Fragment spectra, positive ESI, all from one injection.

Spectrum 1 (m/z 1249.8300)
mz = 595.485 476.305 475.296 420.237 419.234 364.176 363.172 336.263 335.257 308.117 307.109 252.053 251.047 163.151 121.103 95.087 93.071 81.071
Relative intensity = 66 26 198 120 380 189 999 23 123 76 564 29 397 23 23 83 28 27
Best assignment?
Best ion formula, uncertain: C64H124NaO17P2+. (p = 0.51). Observed at 376 s.
Annotated peaks: 335.257: C19H36NaO3+

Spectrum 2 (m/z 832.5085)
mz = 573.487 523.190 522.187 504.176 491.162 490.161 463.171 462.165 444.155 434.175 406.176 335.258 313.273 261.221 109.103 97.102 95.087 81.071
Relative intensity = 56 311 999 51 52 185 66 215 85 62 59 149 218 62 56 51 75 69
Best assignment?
Fragments with one fitting formula: 97.102 C7H13+, 81.071 C6H9+. Formula: undetermined. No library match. Observed at 372 s.

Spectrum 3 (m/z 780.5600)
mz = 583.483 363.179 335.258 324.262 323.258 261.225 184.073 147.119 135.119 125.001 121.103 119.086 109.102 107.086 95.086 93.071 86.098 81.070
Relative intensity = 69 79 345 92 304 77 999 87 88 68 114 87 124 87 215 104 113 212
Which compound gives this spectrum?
Fragments with one fitting formula: 119.086 C9H11+, 109.102 C8H13+, 107.086 C8H11+, 95.086 C7H11+, 81.070 C6H9+. Formula: undetermined. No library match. Observed at 381 s.

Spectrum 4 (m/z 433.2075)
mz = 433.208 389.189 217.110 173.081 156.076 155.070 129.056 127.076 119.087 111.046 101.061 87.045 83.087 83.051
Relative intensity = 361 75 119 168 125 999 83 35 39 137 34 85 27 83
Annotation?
Best ion formula, uncertain: C20H33O10+. This ion alone may not settle the call. (p = 0.90). Observed at 376 s.
Annotated peaks: 155.070: C8H11O3+; 173.081: C8H13O4+; 433.208: C20H33O10+ precursor

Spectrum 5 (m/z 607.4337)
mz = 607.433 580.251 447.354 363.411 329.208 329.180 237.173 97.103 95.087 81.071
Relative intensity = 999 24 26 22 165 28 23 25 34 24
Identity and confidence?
Fragments with one fitting formula: 95.087 C7H11+, 81.071 C6H9+. Formula: undetermined. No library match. Observed at 389 s.

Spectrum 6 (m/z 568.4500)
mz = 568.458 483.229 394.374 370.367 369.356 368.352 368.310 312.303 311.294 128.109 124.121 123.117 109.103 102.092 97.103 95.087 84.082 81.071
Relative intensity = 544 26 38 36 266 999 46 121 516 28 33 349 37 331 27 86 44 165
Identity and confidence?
Fragments with one fitting formula: 123.117 C9H15+, 102.092 C5H12NO+. Formula: undetermined. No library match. Observed at 411 s.

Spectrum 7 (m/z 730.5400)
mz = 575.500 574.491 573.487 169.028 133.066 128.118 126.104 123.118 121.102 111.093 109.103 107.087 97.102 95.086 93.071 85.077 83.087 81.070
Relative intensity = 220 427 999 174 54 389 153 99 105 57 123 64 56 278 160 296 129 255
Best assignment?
Best ion formula, uncertain: C40H77NO8P+. (p = 0.71). Observed at 371 s.
Annotated peaks: 81.070: C6H9+; 95.086: C7H11+; 97.102: C7H13+; 107.087: C8H11+; 123.118: C9H15+; 133.066: C9H9O+; 573.487: C37H65O4+
Structure candidates, most likely first: CCC=CCC=CCC=CCCCCCCCCCC(=O)OC(COC(=O)CCCCCCCCCCCCCCC)COP(=O)(O)OC as [M+NH4]+: 0.19; PE-NMe(18:2(9Z,12Z)/16:0), CCCCCC=CCC=CCCCCCCCC(=O)OCC(COP(=O)(O)OCCNC)OC(=O)CCCCCCCCCCCCCCC as [M+H]+: 0.05; PE-NMe(16:0/18:2(9Z,12Z)), CCCCCC=CCC=CCCCCCCCC(=O)OC(COC(=O)CCCCCCCCCCCCCCC)COP(=O)(O)OCCNC as [M+H]+: 0.05; something else: 0.71

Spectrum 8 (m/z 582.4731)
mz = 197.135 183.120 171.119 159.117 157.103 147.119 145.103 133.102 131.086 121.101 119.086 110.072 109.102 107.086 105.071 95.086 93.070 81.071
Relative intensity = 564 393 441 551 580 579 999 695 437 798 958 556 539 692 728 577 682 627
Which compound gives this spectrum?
Fragments with one fitting formula: 159.117 C12H15+, 133.102 C10H13+, 131.086 C10H11+, 119.086 C9H11+, 109.102 C8H13+, 107.086 C8H11+, 95.086 C7H11+, 93.070 C7H9+, 81.071 C6H9+. Formula: undetermined. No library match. Observed at 370 s.

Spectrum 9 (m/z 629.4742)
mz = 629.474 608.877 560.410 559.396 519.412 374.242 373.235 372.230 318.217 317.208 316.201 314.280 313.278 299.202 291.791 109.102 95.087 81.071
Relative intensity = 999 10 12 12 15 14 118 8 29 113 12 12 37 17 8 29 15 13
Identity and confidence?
Best ion formula, uncertain: C37H66NaO6+. Observed at 393 s.
Annotated peaks: 81.071: C6H9+; 95.087: C7H11+; 109.102: C8H13+; 299.202: C20H27O2+; 316.201: C18H29NaO3+•; 373.235: C21H34NaO4+; 374.242: C21H35NaO4+•; 559.396: C32H56NaO6+; 629.474: C37H66NaO6+ precursor

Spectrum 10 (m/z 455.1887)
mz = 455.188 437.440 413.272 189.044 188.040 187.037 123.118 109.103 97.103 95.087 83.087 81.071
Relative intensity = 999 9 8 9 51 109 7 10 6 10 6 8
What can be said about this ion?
Tentatively 1,4,7,14,17,20-hexaoxacyclohexacosane-8,13,21,26-tetrone, O=C1CCCCC(=O)OCCOCCOC(=O)CCCCC(=O)OCCOCCO1 (C20H32O10, [M+Na]+). Class: Carboxylic acids and derivatives. This ion alone may not settle the call. (p = 0.69). Observed at 402 s.
Annotated peaks: 81.071: C6H9+; 83.087: C6H11+; 95.087: C7H11+; 187.037: C9H8NaO3+; 455.188: C20H32NaO10+ precursor

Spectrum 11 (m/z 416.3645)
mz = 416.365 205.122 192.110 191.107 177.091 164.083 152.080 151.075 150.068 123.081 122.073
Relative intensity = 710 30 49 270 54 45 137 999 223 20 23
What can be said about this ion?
Formula candidates: C24H51NO2P+ (79% of fragment height). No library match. Observed at 412 s.

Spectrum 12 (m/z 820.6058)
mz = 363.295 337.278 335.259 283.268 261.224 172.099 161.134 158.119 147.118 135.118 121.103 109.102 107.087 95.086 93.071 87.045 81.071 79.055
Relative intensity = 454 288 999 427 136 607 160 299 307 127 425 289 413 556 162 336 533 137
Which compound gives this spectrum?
Fragments with one fitting formula: 109.102 C8H13+, 95.086 C7H11+, 93.071 C7H9+, 79.055 C6H7+. Formula: undetermined. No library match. Observed at 395 s.

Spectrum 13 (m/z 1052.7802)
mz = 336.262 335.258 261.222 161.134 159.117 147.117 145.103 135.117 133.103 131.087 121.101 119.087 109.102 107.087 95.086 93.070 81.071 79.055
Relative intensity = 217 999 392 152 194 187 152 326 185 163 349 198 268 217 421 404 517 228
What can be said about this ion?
Fragments with one fitting formula: 159.117 C12H15+, 147.117 C11H15+, 135.117 C10H15+, 109.102 C8H13+, 95.086 C7H11+, 93.070 C7H9+, 81.071 C6H9+, 79.055 C6H7+. Formula: undetermined. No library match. Observed at 396 s.

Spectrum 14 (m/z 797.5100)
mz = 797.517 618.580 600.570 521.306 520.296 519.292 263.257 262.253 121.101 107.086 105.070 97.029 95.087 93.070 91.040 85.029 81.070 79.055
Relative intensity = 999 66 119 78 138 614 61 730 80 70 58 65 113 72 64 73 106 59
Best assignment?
Fragments with one fitting formula: 107.086 C8H11+, 105.070 C8H9+, 97.029 C5H5O2+, 93.070 C7H9+, 85.029 C4H5O2+, 81.070 C6H9+, 79.055 C6H7+. Formula: undetermined. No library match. Observed at 397 s.

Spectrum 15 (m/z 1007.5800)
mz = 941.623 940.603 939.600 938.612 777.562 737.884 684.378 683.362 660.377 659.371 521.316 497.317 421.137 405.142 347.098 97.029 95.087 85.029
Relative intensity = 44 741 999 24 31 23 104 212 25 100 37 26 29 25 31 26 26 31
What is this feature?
Best ion formula, uncertain: C52H89NaO15P+. This ion alone may not settle the call. (p = 0.61). Observed at 411 s.
Annotated peaks: 684.378: C37H58NaO8P+•; 940.603: C51H89O13P+•

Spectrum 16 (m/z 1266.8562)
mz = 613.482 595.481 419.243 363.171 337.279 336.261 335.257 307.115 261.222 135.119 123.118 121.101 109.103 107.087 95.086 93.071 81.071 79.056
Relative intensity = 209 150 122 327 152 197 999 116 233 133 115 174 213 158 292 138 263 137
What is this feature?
Fragments with one fitting formula: 95.086 C7H11+, 81.071 C6H9+. Formula: undetermined. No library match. Observed at 375 s.

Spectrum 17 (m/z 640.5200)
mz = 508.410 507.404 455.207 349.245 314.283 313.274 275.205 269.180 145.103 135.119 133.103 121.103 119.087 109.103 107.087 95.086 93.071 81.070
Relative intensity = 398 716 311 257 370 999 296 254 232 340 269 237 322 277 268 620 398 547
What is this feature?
Fragments with one fitting formula: 95.086 C7H11+, 93.071 C7H9+, 81.070 C6H9+. Formula: undetermined. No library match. Observed at 377 s.

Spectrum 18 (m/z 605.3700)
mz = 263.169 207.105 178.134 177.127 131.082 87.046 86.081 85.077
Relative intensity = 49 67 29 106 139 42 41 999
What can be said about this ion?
Fragments with one fitting formula: 131.082 C5H11N2O2+, 85.077 C4H9N2+. Formula: undetermined. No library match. Observed at 371 s.

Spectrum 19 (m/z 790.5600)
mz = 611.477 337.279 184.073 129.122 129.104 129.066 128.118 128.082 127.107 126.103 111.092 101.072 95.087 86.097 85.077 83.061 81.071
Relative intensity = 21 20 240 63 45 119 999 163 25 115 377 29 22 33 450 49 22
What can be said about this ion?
Best ion formula, uncertain: C42H81NO10P+. A better scan would help confirm this. Observed at 358 s.

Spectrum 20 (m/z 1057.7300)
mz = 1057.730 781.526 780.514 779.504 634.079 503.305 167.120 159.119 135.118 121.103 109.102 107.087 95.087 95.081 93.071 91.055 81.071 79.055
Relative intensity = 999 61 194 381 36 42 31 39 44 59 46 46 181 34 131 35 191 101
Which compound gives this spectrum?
Fragments with one fitting formula: 109.102 C8H13+, 91.055 C7H7+, 79.055 C6H7+. Formula: undetermined. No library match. Observed at 396 s.

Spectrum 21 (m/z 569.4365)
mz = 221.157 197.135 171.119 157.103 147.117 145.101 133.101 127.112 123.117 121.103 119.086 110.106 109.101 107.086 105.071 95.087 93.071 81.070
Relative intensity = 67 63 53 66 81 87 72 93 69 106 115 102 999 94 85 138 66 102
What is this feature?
Ion C40H57O2+, likely [M+H]+ of C40H56O2; structure open. A better scan would help confirm this. (p = 0.85). Observed at 398 s.
Annotated peaks: 81.070: C6H9+; 107.086: C8H11+; 109.101: C8H13+; 119.086: C9H11+; 123.117: C9H15+; 127.112: C8H15O+; 133.101: C10H13+; 145.101: C11H13+; 147.117: C11H15+
Structure candidates for C40H56O2 [M+H]+, most likely first: Zeaxanthin, CC(C=CC=C(C)C=CC1=C(C)CC(O)CC1(C)C)=CC=CC=C(C)C=CC=C(C)C=CC1=C(C)CC(O)CC1(C)C: 0.29; CC(C=CC=C(C)C=CC1=C(C)CCCC1(C)C)=CC=CC=C(C)C=CC=C(C)C1=CC2C(C)(C)CC(O)CC2(C)O1: 0.04; Cryptocapsin, CC(C=CC=C(C)C=CC(=O)C1(C)CC(O)CC1(C)C)=CC=CC=C(C)C=CC=C(C)C=CC1=C(C)CCCC1(C)C: 0.04; something else: 0.63

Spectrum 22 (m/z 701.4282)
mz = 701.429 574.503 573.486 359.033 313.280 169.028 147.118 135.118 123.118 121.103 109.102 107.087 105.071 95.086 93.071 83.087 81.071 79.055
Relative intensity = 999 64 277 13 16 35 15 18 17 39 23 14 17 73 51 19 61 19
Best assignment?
Fragments with one fitting formula: 147.118 C11H15+, 123.118 C9H15+, 109.102 C8H13+, 107.087 C8H11+, 95.086 C7H11+, 79.055 C6H7+. Formula: undetermined. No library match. Observed at 395 s.

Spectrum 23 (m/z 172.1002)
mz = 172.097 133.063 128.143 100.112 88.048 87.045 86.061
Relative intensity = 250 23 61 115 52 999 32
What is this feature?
Formula: undetermined. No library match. Observed at 367 s.

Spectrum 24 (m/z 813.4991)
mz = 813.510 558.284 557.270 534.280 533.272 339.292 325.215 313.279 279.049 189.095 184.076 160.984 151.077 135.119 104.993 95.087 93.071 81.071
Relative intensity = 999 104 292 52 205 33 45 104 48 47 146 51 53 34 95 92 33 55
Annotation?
Fragments with one fitting formula: 95.087 C7H11+, 81.071 C6H9+. Formula: undetermined. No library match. Observed at 423 s.

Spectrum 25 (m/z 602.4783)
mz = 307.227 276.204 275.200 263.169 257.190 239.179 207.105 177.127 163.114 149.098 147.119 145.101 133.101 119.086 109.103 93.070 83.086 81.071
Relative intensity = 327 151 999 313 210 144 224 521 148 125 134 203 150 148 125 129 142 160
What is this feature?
Best ion formula, uncertain: C37H64NO5+. (p = 0.56). Observed at 389 s.
Annotated peaks: 83.086: C6H11+; 93.070: C7H9+; 119.086: C9H11+; 133.101: C10H13+; 145.101: C11H13+; 177.127: C12H17O+; 207.105: C15H13N+•; 239.179: C18H23+; 257.190: C18H25O+; 263.169: C19H21N+•; 275.200: C18H27O2+; 307.227: C19H31O3+

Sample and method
Organism or sample type: Zea mays
Instrument: Q-Exactive
Method: Q-Exactive LC-MS/MS
Health: healthy
Title: 3D-Maize I
Keywords: Maize, Metabolomics, LC-MS/MS
